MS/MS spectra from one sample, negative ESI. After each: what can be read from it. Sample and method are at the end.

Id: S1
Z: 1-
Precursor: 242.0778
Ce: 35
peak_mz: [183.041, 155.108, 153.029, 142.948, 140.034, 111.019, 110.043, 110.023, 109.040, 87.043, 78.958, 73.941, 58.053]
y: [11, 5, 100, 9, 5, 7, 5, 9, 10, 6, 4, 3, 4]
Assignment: The ion is C9H12N3O5-. It comes off at 5.4 min.

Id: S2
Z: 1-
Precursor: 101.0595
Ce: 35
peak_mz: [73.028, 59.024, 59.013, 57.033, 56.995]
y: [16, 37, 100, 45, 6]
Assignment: Neutral losses: C2H4 to 73.028, C3H6 to 59.013. No confident formula. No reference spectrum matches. It comes off at 5.4 min.

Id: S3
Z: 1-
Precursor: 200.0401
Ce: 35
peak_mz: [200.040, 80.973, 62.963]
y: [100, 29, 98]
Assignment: Likely inorganic or metal-containing ion. Estimated probability 0.80. It comes off at 5.4 min.

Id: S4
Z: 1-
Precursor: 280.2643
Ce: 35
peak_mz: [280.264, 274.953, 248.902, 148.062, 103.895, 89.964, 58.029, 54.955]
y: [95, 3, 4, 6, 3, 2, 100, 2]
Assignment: Ion formula probably C18H34NO-. It comes off at 5.5 min.

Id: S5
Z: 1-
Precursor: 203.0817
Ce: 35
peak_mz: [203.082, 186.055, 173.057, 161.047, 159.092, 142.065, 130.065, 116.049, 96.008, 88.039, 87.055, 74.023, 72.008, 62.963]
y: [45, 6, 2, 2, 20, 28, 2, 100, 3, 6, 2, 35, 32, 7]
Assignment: Ion formula probably C11H11N2O2-. This spectrum alone may not be enough to confirm it. It comes off at 5.5 min.

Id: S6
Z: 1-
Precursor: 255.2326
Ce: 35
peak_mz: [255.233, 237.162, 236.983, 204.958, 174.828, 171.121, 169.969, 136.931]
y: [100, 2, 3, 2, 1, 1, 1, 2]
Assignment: Likely formula C16H32O2 ([M-H]-, ion C16H31O2-). It comes off at 5.5 min.

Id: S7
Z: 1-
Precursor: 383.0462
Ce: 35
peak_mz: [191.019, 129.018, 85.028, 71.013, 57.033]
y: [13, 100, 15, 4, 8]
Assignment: The ion is C12H15O14-. This ion alone may not settle the call. It comes off at 5.6 min.

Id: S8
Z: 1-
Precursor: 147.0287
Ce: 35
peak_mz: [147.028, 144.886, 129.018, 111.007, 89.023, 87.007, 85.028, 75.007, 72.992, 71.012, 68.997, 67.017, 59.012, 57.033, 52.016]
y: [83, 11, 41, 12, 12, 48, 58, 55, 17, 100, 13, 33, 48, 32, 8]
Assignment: Neutral losses: H2O to 129.018, 2 H2O to 111.007, C2H4O2 to 87.007. No confident formula. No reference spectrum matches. It comes off at 5.7 min.

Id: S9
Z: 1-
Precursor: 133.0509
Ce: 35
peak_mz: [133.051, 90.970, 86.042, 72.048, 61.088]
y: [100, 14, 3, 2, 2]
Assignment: Ion formula probably C5H9O4-. It comes off at 5.7 min.

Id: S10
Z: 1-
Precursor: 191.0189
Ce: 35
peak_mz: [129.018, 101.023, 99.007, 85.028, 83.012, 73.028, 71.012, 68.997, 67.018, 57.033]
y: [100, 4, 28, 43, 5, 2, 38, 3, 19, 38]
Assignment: Ion formula probably C6H7O7-. This scan alone may not settle the call. It comes off at 5.7 min.

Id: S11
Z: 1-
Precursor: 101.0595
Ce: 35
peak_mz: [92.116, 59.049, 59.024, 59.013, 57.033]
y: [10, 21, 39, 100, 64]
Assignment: Neutral losses: C3H6 to 59.013. No confident formula. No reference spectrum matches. The spectrum may be mixed. It comes off at 5.8 min.

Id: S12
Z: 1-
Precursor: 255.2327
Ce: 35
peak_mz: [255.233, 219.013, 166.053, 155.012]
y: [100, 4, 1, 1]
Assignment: Ion formula probably C16H31O2-. It comes off at 5.9 min.

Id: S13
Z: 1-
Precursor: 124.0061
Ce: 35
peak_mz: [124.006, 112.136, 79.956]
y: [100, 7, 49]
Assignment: Likely inorganic or metal-containing ion. Estimated probability 0.80. It comes off at 6.0 min.

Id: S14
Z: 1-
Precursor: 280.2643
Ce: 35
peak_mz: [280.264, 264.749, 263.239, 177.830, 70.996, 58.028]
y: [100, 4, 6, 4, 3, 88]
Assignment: Ion formula probably C18H34NO-. It comes off at 6.1 min.

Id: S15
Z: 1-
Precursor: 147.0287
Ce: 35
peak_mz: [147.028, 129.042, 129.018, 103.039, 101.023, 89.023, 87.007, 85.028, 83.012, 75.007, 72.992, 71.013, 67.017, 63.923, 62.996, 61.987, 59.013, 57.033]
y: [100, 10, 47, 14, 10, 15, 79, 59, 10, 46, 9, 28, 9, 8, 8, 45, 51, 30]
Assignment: Neutral losses: H2O to 129.018, CO2 to 103.039, CH2O2 to 101.023, C2H4O2 to 87.007. No confident formula. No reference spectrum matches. It comes off at 6.1 min.

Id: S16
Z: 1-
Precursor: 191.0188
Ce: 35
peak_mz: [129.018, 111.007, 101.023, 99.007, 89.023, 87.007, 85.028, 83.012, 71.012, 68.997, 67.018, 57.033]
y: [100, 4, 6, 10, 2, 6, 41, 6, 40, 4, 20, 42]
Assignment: The ion is C6H7O7-. It comes off at 6.2 min.

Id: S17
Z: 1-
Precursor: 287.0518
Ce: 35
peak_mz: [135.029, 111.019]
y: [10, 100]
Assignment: Ion formula probably C10H11N2O8-. Estimated probability 0.85. It comes off at 6.2 min.
Candidates for C10H12N2O8 [M-H]-, with the chance of each: Orotidine, O=C(O)c1cc(=O)[nH]c(=O)n1C1OC(CO)C(O)C1O 42% | not listed 58%

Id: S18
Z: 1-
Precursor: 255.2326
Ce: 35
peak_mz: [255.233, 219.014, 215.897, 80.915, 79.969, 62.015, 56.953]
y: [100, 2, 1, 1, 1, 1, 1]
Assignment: Ion formula probably C16H31O2-. It comes off at 6.4 min.

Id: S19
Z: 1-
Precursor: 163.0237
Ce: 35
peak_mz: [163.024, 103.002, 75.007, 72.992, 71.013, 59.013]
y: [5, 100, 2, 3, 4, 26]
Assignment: The ion is C5H7O6-. It comes off at 6.4 min.

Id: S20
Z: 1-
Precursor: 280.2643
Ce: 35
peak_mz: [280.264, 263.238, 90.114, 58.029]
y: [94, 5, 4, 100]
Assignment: The ion is C18H34NO-. It comes off at 6.5 min.

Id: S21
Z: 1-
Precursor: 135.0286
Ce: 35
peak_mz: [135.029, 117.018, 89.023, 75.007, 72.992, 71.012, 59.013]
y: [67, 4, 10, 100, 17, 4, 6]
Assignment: Neutral losses: CH2O2 to 89.023, C2H4O2 to 75.007. No confident formula. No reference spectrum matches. It comes off at 6.6 min.

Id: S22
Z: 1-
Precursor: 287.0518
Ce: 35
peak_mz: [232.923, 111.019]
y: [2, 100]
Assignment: Ion formula probably C10H11N2O8-. Estimated probability 0.76. It comes off at 6.6 min.
Candidates for C10H12N2O8 [M-H]-, with the chance of each: Orotidine, O=C(O)c1cc(=O)[nH]c(=O)n1C1OC(CO)C(O)C1O 16% | not listed 84%

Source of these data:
Species: Mus musculus
Instrument: Thermo Q Exactive Orbitrap
Health: diabetic pregnancy (hyperglycemic)
Genotype: Akita diabetic dam
Time: embryonic day 15
Treatment: 13C-glucose infusion of dam for 3 hours
Material: fetal heart
Dataset: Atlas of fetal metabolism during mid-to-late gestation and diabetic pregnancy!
